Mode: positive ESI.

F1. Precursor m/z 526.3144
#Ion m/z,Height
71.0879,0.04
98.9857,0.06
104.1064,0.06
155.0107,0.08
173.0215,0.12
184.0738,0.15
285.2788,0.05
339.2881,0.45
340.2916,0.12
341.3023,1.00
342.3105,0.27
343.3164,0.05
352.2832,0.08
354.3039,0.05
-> Ion formula C24H49NO9P+; adduct and structure open. tR 408 s.

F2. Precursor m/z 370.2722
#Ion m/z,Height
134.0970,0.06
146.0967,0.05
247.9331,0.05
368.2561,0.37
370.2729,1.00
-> Tentative composition C24H36NO2+. A better scan would help confirm this. tR 410 s.

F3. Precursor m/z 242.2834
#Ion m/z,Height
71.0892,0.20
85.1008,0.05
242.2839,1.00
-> Ion formula C16H36N+; adduct and structure open. A better scan would help confirm this. tR 395 s.

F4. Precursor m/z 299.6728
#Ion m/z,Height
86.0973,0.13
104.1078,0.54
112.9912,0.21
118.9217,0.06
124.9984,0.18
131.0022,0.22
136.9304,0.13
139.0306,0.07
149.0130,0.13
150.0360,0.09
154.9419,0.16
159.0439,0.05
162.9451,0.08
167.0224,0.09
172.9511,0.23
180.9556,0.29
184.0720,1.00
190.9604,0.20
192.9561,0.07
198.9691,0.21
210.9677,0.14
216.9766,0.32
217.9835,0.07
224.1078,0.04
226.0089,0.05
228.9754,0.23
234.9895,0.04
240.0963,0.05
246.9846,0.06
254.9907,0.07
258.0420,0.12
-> Fragments with one fitting formula: 86.0973 C5H12N+. tR 422 s.

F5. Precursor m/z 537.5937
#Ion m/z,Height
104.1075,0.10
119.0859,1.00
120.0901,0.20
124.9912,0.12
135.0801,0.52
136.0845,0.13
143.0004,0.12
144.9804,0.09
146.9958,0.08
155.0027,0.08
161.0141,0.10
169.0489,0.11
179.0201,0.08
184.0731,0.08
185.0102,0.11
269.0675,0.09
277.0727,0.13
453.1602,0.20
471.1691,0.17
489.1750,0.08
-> Fragments with one fitting formula: 119.0859 C9H11+, 104.1075 C5H14NO+. tR 350 s.

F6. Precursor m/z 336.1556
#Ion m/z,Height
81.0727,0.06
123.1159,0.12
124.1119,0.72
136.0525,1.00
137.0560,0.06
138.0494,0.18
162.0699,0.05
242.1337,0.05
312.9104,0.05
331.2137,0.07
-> Tentative composition C15H27ClNO5+. tR 333 s.
Structure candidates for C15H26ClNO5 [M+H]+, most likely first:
- CC1(C)CC(OC(=O)CCC(=O)O)CC(C)(C)N1OCCCl (in silico) 0.15
- other 0.85
Peak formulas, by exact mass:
- 123.1159 = C9H15+
- 124.1119 = C8H14N+
- 136.0525 = C5H11ClNO+

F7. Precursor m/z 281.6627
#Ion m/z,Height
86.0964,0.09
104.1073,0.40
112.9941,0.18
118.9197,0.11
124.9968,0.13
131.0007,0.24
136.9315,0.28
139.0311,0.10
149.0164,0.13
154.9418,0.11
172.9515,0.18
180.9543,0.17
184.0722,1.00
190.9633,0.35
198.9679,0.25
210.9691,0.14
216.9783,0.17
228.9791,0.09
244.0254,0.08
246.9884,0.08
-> Likely inorganic or metal-containing ion. A better scan would help confirm this. tR 424 s.

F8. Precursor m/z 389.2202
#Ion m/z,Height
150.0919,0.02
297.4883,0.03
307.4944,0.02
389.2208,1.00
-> Tentative composition C21H25N8+. A better scan would help confirm this. tR 323 s.

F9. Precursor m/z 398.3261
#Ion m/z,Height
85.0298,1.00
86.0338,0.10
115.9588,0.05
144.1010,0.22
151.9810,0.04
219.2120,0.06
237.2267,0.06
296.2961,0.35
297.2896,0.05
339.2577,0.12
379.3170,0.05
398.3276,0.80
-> Ion formula C23H44NO4+; adduct and structure open. A better scan would help confirm this. tR 382 s.

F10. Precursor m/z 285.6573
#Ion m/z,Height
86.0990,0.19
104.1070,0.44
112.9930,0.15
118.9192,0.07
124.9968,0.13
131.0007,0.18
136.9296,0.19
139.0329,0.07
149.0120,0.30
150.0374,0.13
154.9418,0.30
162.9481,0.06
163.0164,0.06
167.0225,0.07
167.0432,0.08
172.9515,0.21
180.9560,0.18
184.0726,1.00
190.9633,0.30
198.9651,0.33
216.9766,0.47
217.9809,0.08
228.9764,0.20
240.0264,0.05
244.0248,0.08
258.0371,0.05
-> Likely inorganic or metal-containing ion. A better scan would help confirm this. tR 386 s.

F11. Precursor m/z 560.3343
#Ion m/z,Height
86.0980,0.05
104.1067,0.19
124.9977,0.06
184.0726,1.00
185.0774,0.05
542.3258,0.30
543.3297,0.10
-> C28H51NO8P+; most likely C28H50NO8P as [M+H]+. No structure assigned. Class: Glycerophospholipids. tR 325 s.
Peak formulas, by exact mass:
- 104.1067 = C5H14NO+
- 184.0726 = C5H15NO4P+
- 542.3258 = C28H49NO7P+ loss of H2O

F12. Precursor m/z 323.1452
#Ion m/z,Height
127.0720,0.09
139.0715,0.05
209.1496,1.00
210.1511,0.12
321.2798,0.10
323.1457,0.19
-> Tentative composition C15H24NaO6+. A better scan would help confirm this. tR 324 s.

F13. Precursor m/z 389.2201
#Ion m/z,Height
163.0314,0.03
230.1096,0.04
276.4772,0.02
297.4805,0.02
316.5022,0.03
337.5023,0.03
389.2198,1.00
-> Tentative composition C23H30N2NaO2+. A better scan would help confirm this. tR 325 s.

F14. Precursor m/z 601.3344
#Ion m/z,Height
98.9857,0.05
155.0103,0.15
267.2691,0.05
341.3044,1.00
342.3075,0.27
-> Likely the lipid LPI 18:0 (C27H53O12P, [M+H]+). tR 413 s.
Peak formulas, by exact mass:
- 155.0103 = C3H8O5P+
- 267.2691 = C18H35O+
- 341.3044 = C21H41O3+

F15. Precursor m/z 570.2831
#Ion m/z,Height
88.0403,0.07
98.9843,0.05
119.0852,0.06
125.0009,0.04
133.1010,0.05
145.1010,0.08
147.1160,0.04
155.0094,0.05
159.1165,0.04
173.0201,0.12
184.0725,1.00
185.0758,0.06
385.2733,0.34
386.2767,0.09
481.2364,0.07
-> Likely the lipid LPS 22:6 (C28H44NO9P, [M+H]+). tR 369 s.
Peak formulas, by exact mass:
- 98.9843 = H4O4P+
- 119.0852 = C9H11+
- 133.1010 = C10H13+
- 145.1010 = C11H13+
- 147.1160 = C11H15+
- 155.0094 = C3H8O5P+
- 159.1165 = C12H15+
- 173.0201 = C3H10O6P+
- 184.0725 = C5H15NO4P+
- 481.2364 = C25H38O7P+ loss of C3H7NO2

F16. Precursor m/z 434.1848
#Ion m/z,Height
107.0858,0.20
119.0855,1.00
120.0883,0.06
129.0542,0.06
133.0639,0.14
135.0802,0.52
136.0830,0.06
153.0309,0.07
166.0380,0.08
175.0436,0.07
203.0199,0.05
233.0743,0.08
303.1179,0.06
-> Fragments with one fitting formula: 119.0855 C9H11+, 107.0858 C8H11+. tR 345 s.

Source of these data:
Source: Mus musculus
Mass spectrometer: impact
Preparation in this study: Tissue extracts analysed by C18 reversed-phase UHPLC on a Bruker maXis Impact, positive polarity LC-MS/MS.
This injection: method: C18 RP-UHPLC positive maXis Impact; material: cervix; treatment: Candida colonization
MassIVE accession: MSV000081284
